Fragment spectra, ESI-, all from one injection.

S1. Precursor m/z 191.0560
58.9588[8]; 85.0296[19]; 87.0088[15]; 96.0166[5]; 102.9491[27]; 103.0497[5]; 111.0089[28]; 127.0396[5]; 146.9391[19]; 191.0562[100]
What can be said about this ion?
[M-H]- of C7H12O6; probably Quinic acid, O=C(O)C1(O)CC(O)C(O)C(O)C1 or a near isomer. Class: Organooxygen compounds. The spectrum may be mixed. It comes off at 0.0 min. Energy setting: 40.
Peaks:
  85.0296 = C4H5O2-
  87.0088 = C3H3O3-
  111.0089 = C5H3O3-
  127.0396 = C6H7O3-
  191.0562 = C7H11O6- (precursor)
Possible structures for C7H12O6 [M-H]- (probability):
  Quinic acid, O=C(O)C1(O)CC(O)C(O)C(O)C1: 0.40
  2,4,5-trihydroxy-6-methyloxane-2-carboxylic acid, CC1OC(O)(C(=O)O)CC(O)C1O: 0.05
  not listed: 0.55

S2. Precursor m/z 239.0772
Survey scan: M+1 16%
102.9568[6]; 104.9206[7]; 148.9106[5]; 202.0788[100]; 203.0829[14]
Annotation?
Ion formula probably C8H15O8-. Some main peaks are unassigned, so the spectrum may be mixed. It comes off at 0.1 min. Energy setting: 40.

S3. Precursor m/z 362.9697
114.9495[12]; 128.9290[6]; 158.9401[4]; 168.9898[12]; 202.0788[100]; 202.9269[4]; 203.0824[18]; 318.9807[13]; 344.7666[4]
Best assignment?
Losses from the precursor: CO2 to 318.9807. Formula candidates: C16H12BrO3S- (score 0.09, explains 33%). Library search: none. It comes off at 0.1 min. Energy setting: 40.

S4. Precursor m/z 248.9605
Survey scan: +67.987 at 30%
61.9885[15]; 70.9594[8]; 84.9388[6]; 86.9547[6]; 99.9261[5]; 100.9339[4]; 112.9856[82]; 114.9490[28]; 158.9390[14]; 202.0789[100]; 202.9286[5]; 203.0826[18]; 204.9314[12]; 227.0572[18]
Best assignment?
Likely inorganic or metal-containing ion. It comes off at 0.2 min. Energy setting: 40.

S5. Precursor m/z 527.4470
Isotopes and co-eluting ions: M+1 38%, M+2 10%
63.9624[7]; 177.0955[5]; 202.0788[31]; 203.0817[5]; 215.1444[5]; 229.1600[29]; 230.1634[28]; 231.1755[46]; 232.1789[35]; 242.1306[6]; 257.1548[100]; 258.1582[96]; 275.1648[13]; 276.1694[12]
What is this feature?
Likely formula C35H60O3 ([M-H]-, ion C35H59O3-). It comes off at 0.2 min. Energy setting: 40.

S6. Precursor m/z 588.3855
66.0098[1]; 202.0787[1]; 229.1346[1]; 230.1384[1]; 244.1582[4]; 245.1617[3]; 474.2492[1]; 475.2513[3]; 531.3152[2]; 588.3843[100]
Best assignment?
Ion formula probably C33H55N4OS2-. The selected precursor is its M+1 isotope peak. It comes off at 0.2 min. Energy setting: 40.

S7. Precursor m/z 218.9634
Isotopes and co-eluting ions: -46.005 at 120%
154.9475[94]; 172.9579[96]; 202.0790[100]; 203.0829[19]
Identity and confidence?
Likely inorganic or metal-containing ion. It comes off at 0.2 min. Energy setting: 40.

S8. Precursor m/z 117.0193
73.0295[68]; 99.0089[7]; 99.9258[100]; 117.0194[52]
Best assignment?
Likely formula C4H6O4 ([M-H]-, ion C4H5O4-). The spectrum may be mixed. It comes off at 0.2 min. Energy setting: 40.

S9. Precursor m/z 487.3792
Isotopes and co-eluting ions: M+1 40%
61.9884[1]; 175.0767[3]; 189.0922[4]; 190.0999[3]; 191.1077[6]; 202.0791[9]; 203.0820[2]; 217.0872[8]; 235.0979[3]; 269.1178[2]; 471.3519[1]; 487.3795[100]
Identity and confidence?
Composition C31H51O4-; not identified further. It comes off at 0.2 min. Energy setting: 40.
Peaks:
  175.0767 = C11H11O2-
  189.0922 = C12H13O2-
  190.0999 = C12H14O2-•
  191.1077 = C12H15O2-
  217.0872 = C13H13O3-
  235.0979 = C13H15O4-
  487.3795 = C31H51O4- (precursor)

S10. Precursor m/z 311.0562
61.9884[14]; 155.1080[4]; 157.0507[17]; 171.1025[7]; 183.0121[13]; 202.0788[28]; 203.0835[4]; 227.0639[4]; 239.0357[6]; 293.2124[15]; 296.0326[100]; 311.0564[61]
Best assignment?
Ion formula probably C17H11O6-. This spectrum alone may not be enough to confirm it. The spectrum may be mixed. It comes off at 0.2 min. Energy setting: 40.

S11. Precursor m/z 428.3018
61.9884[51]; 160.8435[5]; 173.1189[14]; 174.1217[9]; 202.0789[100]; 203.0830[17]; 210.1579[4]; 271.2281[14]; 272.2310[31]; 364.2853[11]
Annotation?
Losses from the precursor: CH2O2 + H2O to 364.2853. No formula scored well. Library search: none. It comes off at 0.2 min. Energy setting: 40.

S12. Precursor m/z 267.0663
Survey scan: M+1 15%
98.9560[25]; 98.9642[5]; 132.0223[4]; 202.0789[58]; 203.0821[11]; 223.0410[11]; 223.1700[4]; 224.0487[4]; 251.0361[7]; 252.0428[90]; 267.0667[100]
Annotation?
[M-H]- of C16H12O4; a weak lead is Formononetin, COc1ccc(-c2coc3cc(O)ccc3c2=O)cc1 or something close to it. It comes off at 0.2 min. Energy setting: 40.
Peaks:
  252.0428 = C15H8O4-•
  267.0667 = C16H11O4- (precursor)
Possible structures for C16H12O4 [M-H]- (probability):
  isoformononetin, COc1ccc2c(=O)c(-c3ccc(O)cc3)coc2c1: 0.22
  Formononetin, COc1ccc(-c2coc3cc(O)ccc3c2=O)cc1: 0.14
  not listed: 0.64

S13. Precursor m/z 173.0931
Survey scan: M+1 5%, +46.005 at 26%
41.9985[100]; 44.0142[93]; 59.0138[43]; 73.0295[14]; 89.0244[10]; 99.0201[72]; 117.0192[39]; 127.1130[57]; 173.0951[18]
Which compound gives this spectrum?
Likely formula C7H14N2O3 ([M-H]-, ion C7H13N2O3-). It comes off at 0.2 min. Energy setting: 40.
Peaks:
  41.9985 = CNO-
  44.0142 = CH2NO-
  59.0138 = C2H3O2-
  73.0295 = C3H5O2-
  89.0244 = C3H5O3-
  99.0201 = C3H3N2O2-
  173.0951 = C7H13N2O3- (precursor)

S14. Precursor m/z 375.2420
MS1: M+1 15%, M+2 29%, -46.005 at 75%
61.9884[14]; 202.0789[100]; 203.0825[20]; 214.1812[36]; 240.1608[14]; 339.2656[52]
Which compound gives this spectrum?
Ion formula probably C19H36ClN2O3-. It comes off at 0.2 min. Energy setting: 40.

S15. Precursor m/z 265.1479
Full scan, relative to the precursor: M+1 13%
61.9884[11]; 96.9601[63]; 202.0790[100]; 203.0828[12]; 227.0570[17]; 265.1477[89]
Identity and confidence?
Composition C12H25O4S-; not identified further. It comes off at 0.2 min. Energy setting: 40.

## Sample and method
MS platform: Thermo Orbitrap Exploris 240
Sample: run type: pooled QC; chromatography: HILIC; Acquity BEH (50 mm length × 2.1 mm i.d. 1.7 µm particle size); material: Plant; treatment factor: No Treatment; tissue factor: Pooled Sample
Project: Untargeted analysis of Gastrolobium bilobum
Accession: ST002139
